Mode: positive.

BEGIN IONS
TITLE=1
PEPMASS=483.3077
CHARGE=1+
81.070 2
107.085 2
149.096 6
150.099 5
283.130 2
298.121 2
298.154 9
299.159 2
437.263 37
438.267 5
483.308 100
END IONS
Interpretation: Ion formula C28H44NaO5+; adduct and structure open. This ion alone may not settle the call. RT = 5.7 min

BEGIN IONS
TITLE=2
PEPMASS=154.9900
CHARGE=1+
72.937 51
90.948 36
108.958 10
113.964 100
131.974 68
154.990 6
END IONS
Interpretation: Likely inorganic or metal-containing ion. RT = 5.8 min

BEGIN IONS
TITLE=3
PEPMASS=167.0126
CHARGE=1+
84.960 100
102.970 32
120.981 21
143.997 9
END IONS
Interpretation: Likely inorganic or metal-containing ion. RT = 5.8 min

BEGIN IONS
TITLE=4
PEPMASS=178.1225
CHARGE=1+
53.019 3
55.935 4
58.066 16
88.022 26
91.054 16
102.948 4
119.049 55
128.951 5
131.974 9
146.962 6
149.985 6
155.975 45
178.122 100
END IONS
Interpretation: Ion formula C11H16NO+; adduct and structure open. RT = 5.6 min

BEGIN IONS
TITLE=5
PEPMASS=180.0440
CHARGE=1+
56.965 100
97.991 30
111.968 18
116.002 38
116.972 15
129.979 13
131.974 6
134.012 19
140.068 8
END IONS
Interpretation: Probably not a sample metabolite as such: calcium adduct ion, CaC6H10N3O+. RT = 5.8 min

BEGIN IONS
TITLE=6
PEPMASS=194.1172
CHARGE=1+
58.066 14 C3H8N+
107.049 3 C7H7O+ (C4H9NO lost)
111.968 3
135.044 57 C8H7O2+ (C3H9N lost)
194.117 100 C11H16NO2+ precursor
END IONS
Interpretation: [M]+ of C11H16NO2; best candidate, uncertain: (4-carboxyphenyl)methyl-trimethylazanium, C[N+](C)(C)Cc1ccc(C(=O)O)cc1. RT = 5.8 min.
Chance of each structure for C11H16NO2 [M]+: (4-carboxyphenyl)methyl-trimethylazanium, C[N+](C)(C)Cc1ccc(C(=O)O)cc1: 0.58; (3-carboxyphenyl)methyl-trimethylazanium, C[N+](C)(C)Cc1cccc(C(=O)O)c1: 0.06; something else: 0.36

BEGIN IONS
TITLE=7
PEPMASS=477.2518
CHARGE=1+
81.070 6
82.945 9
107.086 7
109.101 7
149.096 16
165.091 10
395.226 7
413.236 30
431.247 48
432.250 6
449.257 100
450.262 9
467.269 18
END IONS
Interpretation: Precursor loses CO to 449.257, CH2O2 to 431.247, CH2O2 + H2O to 413.236. By mass alone: 149.096 C10H13O+, 109.101 C8H13+, 107.086 C8H11+, 81.070 C6H9+. Tentative formulas, best first: C25H38N2O5P+ (score 0.23, explains 75%). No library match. RT = 5.7 min

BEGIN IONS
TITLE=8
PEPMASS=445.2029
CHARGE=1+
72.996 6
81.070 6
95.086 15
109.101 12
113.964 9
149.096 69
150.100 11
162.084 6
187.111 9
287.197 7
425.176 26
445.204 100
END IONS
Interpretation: By mass alone: 149.096 C10H13O+, 109.101 C8H13+, 95.086 C7H11+, 81.070 C6H9+. No formula scored well. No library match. RT = 5.8 min

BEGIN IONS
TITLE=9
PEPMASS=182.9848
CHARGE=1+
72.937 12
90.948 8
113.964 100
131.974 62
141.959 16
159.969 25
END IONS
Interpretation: Likely inorganic or metal-containing ion. RT = 5.7 min

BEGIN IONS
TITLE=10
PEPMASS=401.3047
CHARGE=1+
81.070 34 C6H9+
95.085 41 C7H11+
107.086 24 C8H11+
109.101 31 C8H13+
121.101 23 C9H13+
135.116 30 C10H15+
145.101 36 C11H13+
147.117 31 C11H15+
149.132 23 C11H17+
159.117 39 C12H15+
161.132 54 C12H17+
241.194 21
383.292 100
383.327 15
END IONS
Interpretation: Ion formula C26H41O3+; adduct and structure open. RT = 5.6 min.
Chance of each structure: Inecalcitol, CC(CC#CC(C)(C)O)C1CCC2C(=CC=C3CC(O)CC(O)C3)CCCC21C as [M+H]+: 0.11; Dihomoavicholic acid, CC(CCCCC(=O)O)C1C(O)CC2C3C(O)CC4CC(O)CCC4(C)C3CCC21C as [M+H-2H2O]+: 0.06; CC(CCCCC(=O)O)C1CCC2C3C(O)C(O)C4CC(O)CCC4(C)C3CCC12C as [M+H-2H2O]+: 0.05; something else: 0.78

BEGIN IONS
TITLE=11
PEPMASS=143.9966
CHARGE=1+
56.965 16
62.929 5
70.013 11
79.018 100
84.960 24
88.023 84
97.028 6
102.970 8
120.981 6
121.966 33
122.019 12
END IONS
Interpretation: By mass alone: 97.028 C5H5O2+, 79.018 C5H3O+. No formula scored well. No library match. RT = 5.8 min

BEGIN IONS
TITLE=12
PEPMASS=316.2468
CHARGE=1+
69.070 6 C5H9+
71.086 6 C5H11+
83.085 12 C6H11+
95.086 16 C7H11+
107.086 6 C8H11+
109.101 9 C8H13+
119.085 6 C9H11+
133.101 6 C10H13+
149.060 19 C9H9O2+
150.063 6
151.075 11 C9H11O2+
209.190 6 C14H25O+
263.200 100 C17H27O2+ (2 H2O + NH3 lost)
281.210 19
END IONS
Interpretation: Best ion formula, uncertain: C17H34NO4+. RT = 5.7 min

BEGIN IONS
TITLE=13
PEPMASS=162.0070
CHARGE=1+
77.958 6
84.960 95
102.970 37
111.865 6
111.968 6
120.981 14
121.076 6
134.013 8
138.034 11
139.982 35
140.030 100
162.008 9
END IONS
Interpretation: Likely inorganic or metal-containing ion. RT = 5.9 min

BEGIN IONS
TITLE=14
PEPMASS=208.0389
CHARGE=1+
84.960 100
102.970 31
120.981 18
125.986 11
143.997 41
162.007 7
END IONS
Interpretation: Probably not a sample metabolite as such: calcium adduct ion, CaC7H10N3O2+. RT = 5.6 min

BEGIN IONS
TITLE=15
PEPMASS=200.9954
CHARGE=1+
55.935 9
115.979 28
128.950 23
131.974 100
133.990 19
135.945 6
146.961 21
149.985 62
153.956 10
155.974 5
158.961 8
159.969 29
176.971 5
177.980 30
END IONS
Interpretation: Likely inorganic or metal-containing ion. RT = 5.9 min

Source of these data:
Species: Rattus norvegicus
MS platform: maXis
Study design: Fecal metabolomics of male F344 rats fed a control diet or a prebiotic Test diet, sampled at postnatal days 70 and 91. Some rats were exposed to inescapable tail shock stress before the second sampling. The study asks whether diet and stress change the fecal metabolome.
Run details: material: feces; method: C18 reverse-phase LC-MS/MS, positive polarity
Data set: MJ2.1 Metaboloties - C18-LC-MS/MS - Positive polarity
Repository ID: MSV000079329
